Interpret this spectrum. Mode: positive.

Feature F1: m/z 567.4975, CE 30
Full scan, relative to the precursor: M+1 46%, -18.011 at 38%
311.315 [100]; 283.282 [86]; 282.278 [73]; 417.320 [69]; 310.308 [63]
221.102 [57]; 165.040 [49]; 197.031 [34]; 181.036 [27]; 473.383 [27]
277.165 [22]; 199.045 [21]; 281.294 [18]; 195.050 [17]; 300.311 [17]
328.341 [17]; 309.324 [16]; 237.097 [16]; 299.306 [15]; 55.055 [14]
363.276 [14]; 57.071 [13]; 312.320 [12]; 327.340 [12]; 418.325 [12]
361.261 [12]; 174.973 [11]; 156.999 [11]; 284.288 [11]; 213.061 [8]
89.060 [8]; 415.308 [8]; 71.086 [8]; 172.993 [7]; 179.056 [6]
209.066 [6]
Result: Ion formula probably C35H67O5+. The call may need more than this one scan. Some main peaks are unassigned, so the spectrum may be mixed. Eluted at 1100 s.

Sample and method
Species: Homo sapiens
Mass spectrometer: Agilent 6545 QTOF
Strain: MDA-MB-231
Genotype: KDM2B knockdown (shKDM2B)
Material: breast cancer cells
Extract: 80% methanol
This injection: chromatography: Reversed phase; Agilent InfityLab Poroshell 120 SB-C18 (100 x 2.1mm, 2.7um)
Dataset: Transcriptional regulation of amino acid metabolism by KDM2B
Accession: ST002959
